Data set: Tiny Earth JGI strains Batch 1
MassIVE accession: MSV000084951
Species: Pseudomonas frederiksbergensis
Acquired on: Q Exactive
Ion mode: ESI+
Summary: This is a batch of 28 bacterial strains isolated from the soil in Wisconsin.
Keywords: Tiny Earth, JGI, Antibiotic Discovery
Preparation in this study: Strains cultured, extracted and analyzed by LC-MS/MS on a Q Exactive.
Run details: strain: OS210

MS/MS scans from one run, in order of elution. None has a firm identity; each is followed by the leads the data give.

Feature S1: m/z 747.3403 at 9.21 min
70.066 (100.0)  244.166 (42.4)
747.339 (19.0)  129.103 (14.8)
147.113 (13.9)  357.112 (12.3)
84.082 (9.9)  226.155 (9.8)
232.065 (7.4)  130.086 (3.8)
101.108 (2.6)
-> Ion formula probably C35H51N6O10S+. (p = 0.59).
Peak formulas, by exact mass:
  70.066 = C4H8N+
  84.082 = C5H10N+
  129.103 = C6H13N2O+
  147.113 = C6H15N2O2+
  226.155 = C11H20N3O2+
  232.065 = C9H14NO4S+
  244.166 = C11H22N3O3+
  747.339 = precursor

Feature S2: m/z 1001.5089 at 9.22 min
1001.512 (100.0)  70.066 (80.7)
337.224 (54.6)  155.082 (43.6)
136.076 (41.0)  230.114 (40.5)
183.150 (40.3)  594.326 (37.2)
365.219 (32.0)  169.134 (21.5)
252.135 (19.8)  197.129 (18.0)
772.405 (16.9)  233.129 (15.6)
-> Tentatively CCC(C)C(NC(=O)C1CCCN1C(=O)CNC(=O)C1CCCN1C(=O)C(Cc1ccccc1)NC(=O)C1CCCN1C(=O)C(N)Cc1ccc(O)cc1)C(=O)N1CCCC1C(=O)NC(CC(N)=O)C(=O)O or a related isomer (C50H68N10O12, [M+H]+). (p = 0.52).
Peak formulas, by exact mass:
  70.066 = C4H8N+
  136.076 = C8H10NO+
  155.082 = C7H11N2O2+
  169.134 = C9H17N2O+
  183.150 = C10H19N2O+
  197.129 = C10H17N2O2+
  230.114 = C9H16N3O4+
  233.129 = C13H17N2O2+
  252.135 = C12H18N3O3+
  1001.512 = precursor

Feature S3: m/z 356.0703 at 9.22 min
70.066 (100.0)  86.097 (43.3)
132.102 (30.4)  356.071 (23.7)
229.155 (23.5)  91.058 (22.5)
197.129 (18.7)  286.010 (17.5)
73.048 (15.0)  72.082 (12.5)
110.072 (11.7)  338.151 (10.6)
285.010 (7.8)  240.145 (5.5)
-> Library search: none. No formula scored well. Low-mass fragments fit 132.102 C6H14NO2+, 110.072 C5H8N3+, 86.097 C5H12N+.

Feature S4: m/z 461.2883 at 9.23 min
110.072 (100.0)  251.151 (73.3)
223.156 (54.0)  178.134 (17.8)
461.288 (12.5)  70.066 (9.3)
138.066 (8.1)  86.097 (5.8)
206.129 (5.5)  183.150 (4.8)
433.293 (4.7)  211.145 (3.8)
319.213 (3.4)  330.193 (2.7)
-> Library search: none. Ranked ion formulas (unconfirmed): C23H37N6O4+ 0.18. Low-mass fragments fit 138.066 C6H8N3O+, 110.072 C5H8N3+, 86.097 C5H12N+.

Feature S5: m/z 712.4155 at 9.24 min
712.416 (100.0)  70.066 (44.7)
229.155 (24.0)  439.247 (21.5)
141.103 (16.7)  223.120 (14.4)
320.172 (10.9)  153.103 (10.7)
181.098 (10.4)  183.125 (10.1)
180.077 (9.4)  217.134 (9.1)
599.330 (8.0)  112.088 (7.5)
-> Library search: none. No formula scored well. Low-mass fragments fit 153.103 C8H13N2O+, 141.103 C7H13N2O+, 112.088 C5H10N3+.

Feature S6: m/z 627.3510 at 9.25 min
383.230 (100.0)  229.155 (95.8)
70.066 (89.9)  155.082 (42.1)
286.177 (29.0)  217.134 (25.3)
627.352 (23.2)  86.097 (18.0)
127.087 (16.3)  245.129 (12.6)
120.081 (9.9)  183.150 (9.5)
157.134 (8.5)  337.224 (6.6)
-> Tentatively Isoleucine, L-prolyl-phenylalanyl-prolylglycyl-prolyl-, CCC(C)C(NC(=O)C1CCCN1C(=O)CNC(=O)C1CCCN1C(=O)C(Cc1ccccc1)NC(=O)C1CCCN1)C(=O)O or a related isomer (C32H46N6O7, [M+H]+). Likely class: Polypeptides. (p = 0.53).
Peak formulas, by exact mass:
  70.066 = C4H8N+
  86.097 = C5H12N+
  120.081 = C8H10N+
  127.087 = C6H11N2O+
  155.082 = C7H11N2O2+
  157.134 = C8H17N2O+
  183.150 = C10H19N2O+
  217.134 = C13H17N2O+
  229.155 = C11H21N2O3+
  245.129 = C14H17N2O2+
  286.177 = C13H24N3O4+
  383.230 = C18H31N4O5+
  627.352 = precursor
Ranked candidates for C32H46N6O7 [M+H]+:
  53% Isoleucine, L-prolyl-phenylalanyl-prolylglycyl-prolyl-, CCC(C)C(NC(=O)C1CCCN1C(=O)CNC(=O)C1CCCN1C(=O)C(Cc1ccccc1)NC(=O)C1CCCN1)C(=O)O
  3% CC(C)CC(NC(=O)C1CCCN1C(=O)CNC(=O)C1CCCN1C(=O)C(Cc1ccccc1)NC(=O)C1CCCN1)C(=O)O (in silico)
  44% other

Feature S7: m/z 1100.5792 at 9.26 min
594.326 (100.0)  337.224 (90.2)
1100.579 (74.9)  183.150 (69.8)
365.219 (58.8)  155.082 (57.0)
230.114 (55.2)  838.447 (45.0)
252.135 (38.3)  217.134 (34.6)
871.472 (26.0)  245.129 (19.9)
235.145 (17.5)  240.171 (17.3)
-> Ion formula C55H78N11O13+; adduct and structure open. Likely class: Carboxylic acids and derivatives. (p = 0.98).
Peak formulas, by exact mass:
  155.082 = C7H11N2O2+
  183.150 = C10H19N2O+
  217.134 = C13H17N2O+
  230.114 = C9H16N3O4+
  235.145 = C13H19N2O2+
  240.171 = C12H22N3O2+
  245.129 = C14H17N2O2+
  252.135 = C12H18N3O3+
  1100.579 = precursor

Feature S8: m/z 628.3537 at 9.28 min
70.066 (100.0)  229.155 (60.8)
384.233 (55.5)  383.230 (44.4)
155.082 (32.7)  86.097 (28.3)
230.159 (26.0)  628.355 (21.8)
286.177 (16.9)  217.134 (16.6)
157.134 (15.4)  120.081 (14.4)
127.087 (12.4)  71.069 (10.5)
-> Ion formula probably C32H47N6O7+. What was isolated is the M+1 isotope of that ion. (p = 0.73)

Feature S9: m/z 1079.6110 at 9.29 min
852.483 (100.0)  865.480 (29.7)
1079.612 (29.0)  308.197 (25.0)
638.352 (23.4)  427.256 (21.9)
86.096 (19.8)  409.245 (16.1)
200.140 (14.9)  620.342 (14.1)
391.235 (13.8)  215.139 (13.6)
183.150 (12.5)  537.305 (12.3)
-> Tentatively CCC(C)C(NC(=O)C(N)CC(N)=O)C(=O)N1CCCC1C(=O)N1CCCC1C(=O)NC(CC(C)C)C(=O)NC(C(=O)NC(CCC(N)=O)C(=O)NC(C(=O)N1CCCC1C(=O)NC(C(=O)O)C(C)C)C(C)O)C(C)O or a related isomer (C49H82N12O15, [M+H]+). Likely class: Polypeptides. (p = 0.52).
Peak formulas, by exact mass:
  86.096 = C5H12N+
  183.150 = C10H19N2O+
  200.140 = C9H18N3O2+
  215.139 = C10H19N2O3+
  308.197 = C16H26N3O3+
  1079.612 = precursor

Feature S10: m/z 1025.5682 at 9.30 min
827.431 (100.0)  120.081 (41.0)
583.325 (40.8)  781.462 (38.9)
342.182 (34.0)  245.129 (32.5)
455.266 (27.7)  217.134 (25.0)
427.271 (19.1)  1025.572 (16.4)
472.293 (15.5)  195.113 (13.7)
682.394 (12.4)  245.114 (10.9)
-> Ion formula probably C50H77N10O13+. (p = 0.55).
Peak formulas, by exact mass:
  120.081 = C8H10N+
  195.113 = C10H15N2O2+
  217.134 = C13H17N2O+
  245.114 = C10H17N2O5+
  245.129 = C14H17N2O2+
  342.182 = C19H24N3O3+
  1025.572 = precursor

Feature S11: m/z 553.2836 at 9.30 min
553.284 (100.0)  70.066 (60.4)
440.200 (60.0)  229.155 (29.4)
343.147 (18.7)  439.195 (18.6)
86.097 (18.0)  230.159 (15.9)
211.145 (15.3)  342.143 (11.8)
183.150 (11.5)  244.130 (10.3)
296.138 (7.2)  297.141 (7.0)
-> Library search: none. No formula scored well. Low-mass fragments fit 86.097 C5H12N+.

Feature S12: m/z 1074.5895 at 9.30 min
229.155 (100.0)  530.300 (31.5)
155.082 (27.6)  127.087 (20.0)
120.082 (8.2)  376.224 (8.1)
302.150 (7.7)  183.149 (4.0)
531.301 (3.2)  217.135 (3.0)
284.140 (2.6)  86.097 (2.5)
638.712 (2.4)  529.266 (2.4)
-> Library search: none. No formula scored well. Low-mass fragments fit 155.082 C7H11N2O2+, 127.087 C6H11N2O+, 120.082 C8H10N+.

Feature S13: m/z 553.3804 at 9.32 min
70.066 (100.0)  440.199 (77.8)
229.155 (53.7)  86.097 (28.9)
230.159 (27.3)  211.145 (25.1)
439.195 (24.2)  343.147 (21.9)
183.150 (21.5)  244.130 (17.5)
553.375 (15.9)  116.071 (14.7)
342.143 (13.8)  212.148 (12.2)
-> C28H50N5O6+; most likely C28H49N5O6 as [M+H]+. No structure assigned. What was isolated is the M+1 isotope of that ion. (p = 0.92)

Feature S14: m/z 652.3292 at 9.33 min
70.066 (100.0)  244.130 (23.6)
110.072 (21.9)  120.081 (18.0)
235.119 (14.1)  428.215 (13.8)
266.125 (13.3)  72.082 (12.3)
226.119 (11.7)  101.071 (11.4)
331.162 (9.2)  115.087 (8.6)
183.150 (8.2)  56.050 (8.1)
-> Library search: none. No formula scored well. Low-mass fragments fit 120.081 C8H10N+, 115.087 C5H11N2O+, 110.072 C5H8N3+, 101.071 C4H9N2O+.

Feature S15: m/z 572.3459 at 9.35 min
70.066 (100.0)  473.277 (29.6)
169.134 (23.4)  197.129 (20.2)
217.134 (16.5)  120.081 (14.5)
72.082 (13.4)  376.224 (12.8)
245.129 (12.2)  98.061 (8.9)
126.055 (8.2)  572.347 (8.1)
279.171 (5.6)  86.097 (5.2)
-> Tentatively CC(C)CC(NC(=O)C(Cc1ccccc1)NC(=O)C1CCCN1C(=O)C1CCCN1C(=O)C(N)C(C)C)C(=O)O or a related isomer (C30H45N5O6, [M+H]+). Likely class: Polypeptides. (p = 0.50).
Peak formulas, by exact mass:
  70.066 = C4H8N+
  72.082 = C4H10N+
  86.097 = C5H12N+
  98.061 = C5H8NO+
  120.081 = C8H10N+
  126.055 = C6H8NO2+
  169.134 = C9H17N2O+
  197.129 = C10H17N2O2+
  217.134 = C13H17N2O+
  245.129 = C14H17N2O2+
  279.171 = C15H23N2O3+
  376.224 = C20H30N3O4+
  473.277 = C25H37N4O5+ loss of C5H9NO
  572.347 = precursor
Ranked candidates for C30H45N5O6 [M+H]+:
  50% CC(C)CC(NC(=O)C(Cc1ccccc1)NC(=O)C1CCCN1C(=O)C1CCCN1C(=O)C(N)C(C)C)C(=O)O
  50% other

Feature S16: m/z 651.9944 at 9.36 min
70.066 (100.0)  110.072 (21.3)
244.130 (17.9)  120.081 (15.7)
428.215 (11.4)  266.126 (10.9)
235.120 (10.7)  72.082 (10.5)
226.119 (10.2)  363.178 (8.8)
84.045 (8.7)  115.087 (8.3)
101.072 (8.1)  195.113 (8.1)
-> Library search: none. No formula scored well. Low-mass fragments fit 120.081 C8H10N+, 115.087 C5H11N2O+, 110.072 C5H8N3+, 101.072 C4H9N2O+, 84.045 C4H6NO+.

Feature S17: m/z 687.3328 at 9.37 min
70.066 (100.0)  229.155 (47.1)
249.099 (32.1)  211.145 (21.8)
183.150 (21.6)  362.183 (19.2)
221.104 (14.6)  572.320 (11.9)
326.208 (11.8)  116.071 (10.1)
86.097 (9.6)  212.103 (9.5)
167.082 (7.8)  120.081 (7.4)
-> Ion formula probably C28H47N8O12+. (p = 0.56).
Peak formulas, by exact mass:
  70.066 = C4H8N+
  86.097 = C5H12N+
  116.071 = C5H10NO2+
  120.081 = C8H10N+
  167.082 = C8H11N2O2+
  183.150 = C10H19N2O+
  211.145 = C11H19N2O2+
  212.103 = C9H14N3O3+
  221.104 = C10H13N4O2+
  229.155 = C11H21N2O3+
  249.099 = C11H13N4O3+
  326.208 = C16H28N3O4+

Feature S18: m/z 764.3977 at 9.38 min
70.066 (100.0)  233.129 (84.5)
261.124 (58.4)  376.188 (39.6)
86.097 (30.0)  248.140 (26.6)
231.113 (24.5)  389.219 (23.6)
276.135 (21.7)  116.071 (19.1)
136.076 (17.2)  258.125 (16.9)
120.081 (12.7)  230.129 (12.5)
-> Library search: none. No formula scored well. Low-mass fragments fit 136.076 C8H10NO+, 120.081 C8H10N+, 116.071 C5H10NO2+, 86.097 C5H12N+.

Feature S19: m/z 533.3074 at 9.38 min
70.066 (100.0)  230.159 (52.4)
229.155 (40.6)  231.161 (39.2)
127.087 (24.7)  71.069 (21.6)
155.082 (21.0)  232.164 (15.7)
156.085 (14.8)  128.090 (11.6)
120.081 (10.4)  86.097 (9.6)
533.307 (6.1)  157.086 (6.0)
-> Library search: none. No formula scored well. Low-mass fragments fit 155.082 C7H11N2O2+, 127.087 C6H11N2O+, 120.081 C8H10N+, 86.097 C5H12N+.

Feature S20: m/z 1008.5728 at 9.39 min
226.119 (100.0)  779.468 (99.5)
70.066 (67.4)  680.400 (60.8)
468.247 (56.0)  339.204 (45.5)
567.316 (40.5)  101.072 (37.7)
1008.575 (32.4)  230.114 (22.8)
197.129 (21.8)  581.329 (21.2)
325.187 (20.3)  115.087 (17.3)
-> Tentatively CCC(C)C(NC(=O)C(CCC(=O)O)NC(=O)C(CC(C)C)NC(=O)C(CCC(N)=O)NC(=O)C1CCCN1C(=O)C(N)C(C)C)C(=O)NC(C(=O)N1CCCC1C(=O)NC(CC(N)=O)C(=O)O)C(C)C or a related isomer (C46H77N11O14, [M+H]+). (p = 0.51).
Peak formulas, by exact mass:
  70.066 = C4H8N+
  101.072 = C4H9N2O+
  115.087 = C5H11N2O+
  197.129 = C10H17N2O2+
  226.119 = C10H16N3O3+
  230.114 = C9H16N3O4+
  325.187 = C14H29O8+
  339.204 = C16H27N4O4+
  581.329 = C26H49N2O12+
  1008.575 = precursor
Ranked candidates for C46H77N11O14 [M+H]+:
  24% CCC(C)C(NC(=O)C(CCC(=O)O)NC(=O)C(CC(C)C)NC(=O)C(CCC(N)=O)NC(=O)C1CCCN1C(=O)C(N)C(C)C)C(=O)NC(C(=O)N1CCCC1C(=O)NC(CC(N)=O)C(=O)O)C(C)C
  76% other

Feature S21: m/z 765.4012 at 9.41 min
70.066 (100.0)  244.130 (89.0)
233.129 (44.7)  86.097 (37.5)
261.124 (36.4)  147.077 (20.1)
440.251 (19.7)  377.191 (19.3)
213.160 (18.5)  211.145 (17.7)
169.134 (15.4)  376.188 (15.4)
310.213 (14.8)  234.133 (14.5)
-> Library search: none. No formula scored well. Low-mass fragments fit 169.134 C9H17N2O+, 147.077 C5H11N2O3+, 86.097 C5H12N+.

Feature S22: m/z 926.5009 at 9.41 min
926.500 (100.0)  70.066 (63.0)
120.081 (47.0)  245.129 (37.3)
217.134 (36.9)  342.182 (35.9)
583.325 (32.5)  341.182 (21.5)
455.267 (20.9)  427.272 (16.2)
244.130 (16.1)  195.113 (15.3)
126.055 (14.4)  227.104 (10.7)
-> C45H68N9O12+; most likely C45H67N9O12 as [M+H]+. No structure assigned. (p = 0.77).
Peak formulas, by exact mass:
  70.066 = C4H8N+
  120.081 = C8H10N+
  126.055 = C6H8NO2+
  195.113 = C10H15N2O2+
  217.134 = C13H17N2O+
  227.104 = C10H15N2O4+
  244.130 = C10H18N3O4+
  245.129 = C14H17N2O2+
  342.182 = C19H24N3O3+
  926.500 = precursor

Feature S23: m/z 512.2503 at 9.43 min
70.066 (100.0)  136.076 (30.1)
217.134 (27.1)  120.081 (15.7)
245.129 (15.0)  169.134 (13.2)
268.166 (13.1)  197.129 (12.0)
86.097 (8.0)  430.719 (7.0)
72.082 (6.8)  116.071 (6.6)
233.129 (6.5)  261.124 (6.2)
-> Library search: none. No formula scored well. Low-mass fragments fit 169.134 C9H17N2O+, 136.076 C8H10NO+, 120.081 C8H10N+, 116.071 C5H10NO2+, 86.097 C5H12N+.

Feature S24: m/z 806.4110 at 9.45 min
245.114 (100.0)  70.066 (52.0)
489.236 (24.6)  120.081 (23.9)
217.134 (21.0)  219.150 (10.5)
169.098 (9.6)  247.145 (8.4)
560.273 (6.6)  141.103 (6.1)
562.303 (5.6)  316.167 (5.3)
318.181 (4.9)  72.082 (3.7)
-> [M+H]+ of C41H55N7O10; probably CC(NC(=O)C(NC(=O)C(N)Cc1ccccc1)C(C)C)C(=O)N1CCCC1C(=O)NC(Cc1ccccc1)C(=O)N1CCCC1C(=O)NC(CCC(=O)O)C(=O)O or a near isomer. Likely class: Carboxylic acids and derivatives. (p = 0.74).
Peak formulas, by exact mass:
  70.066 = C4H8N+
  120.081 = C8H10N+
  141.103 = C7H13N2O+
  169.098 = C8H13N2O2+
  217.134 = C13H17N2O+
  219.150 = C13H19N2O+
  245.114 = C10H17N2O5+
  247.145 = C14H19N2O2+
  316.167 = C17H22N3O3+
  489.236 = C24H33N4O7+
  560.273 = C27H38N5O8+
  562.303 = C30H44NO9+
Ranked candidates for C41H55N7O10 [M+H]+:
  74% CC(NC(=O)C(NC(=O)C(N)Cc1ccccc1)C(C)C)C(=O)N1CCCC1C(=O)NC(Cc1ccccc1)C(=O)N1CCCC1C(=O)NC(CCC(=O)O)C(=O)O
  26% other

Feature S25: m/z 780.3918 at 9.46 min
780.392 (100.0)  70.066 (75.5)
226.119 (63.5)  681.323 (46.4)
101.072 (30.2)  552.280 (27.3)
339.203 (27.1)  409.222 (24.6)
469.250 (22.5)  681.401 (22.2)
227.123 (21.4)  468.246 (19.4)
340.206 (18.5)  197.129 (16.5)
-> C37H55N7NaO10+; most likely C37H55N7O10 as [M+Na]+. No structure assigned. This scan alone may not settle the call. (p = 0.81).
Peak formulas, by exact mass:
  70.066 = C4H8N+
  101.072 = C4H9N2O+
  197.129 = C10H17N2O2+
  226.119 = C10H16N3O3+
  340.206 = C25H26N+
  468.246 = C21H34N5O7+
  681.323 = C32H46N6NaO9+ loss of C5H9NO
  681.401 = C36H53N6O7+ loss of CH2NNaO3
  780.392 = precursor

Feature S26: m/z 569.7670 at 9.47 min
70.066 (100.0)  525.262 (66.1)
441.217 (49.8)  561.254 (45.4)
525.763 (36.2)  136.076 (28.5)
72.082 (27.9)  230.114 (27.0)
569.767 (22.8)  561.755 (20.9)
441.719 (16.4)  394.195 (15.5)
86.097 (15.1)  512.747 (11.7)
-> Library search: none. No formula scored well. Low-mass fragments fit 136.076 C8H10NO+.

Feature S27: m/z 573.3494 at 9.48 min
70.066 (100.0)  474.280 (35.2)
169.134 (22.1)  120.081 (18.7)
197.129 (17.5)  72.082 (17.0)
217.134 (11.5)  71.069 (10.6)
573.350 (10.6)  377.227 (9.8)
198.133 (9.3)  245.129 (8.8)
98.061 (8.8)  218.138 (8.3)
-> C30H46N5O6+; most likely C30H45N5O6 as [M+H]+. No structure assigned. What was isolated is the M+1 isotope of that ion. (p = 0.80)

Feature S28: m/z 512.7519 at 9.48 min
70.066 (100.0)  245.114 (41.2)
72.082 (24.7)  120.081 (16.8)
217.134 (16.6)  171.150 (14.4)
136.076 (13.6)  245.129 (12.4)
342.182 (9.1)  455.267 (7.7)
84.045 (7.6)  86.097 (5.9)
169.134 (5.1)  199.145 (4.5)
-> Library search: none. No formula scored well. Low-mass fragments fit 171.150 C9H19N2O+, 169.134 C9H17N2O+, 136.076 C8H10NO+, 120.081 C8H10N+, 86.097 C5H12N+, 84.045 C4H6NO+.

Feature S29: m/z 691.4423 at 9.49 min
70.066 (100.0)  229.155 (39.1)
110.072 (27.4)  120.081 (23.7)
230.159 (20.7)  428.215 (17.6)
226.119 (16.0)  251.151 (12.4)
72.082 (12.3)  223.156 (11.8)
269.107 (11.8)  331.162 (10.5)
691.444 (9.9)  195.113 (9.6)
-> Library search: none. No formula scored well. Low-mass fragments fit 120.081 C8H10N+, 110.072 C5H8N3+.
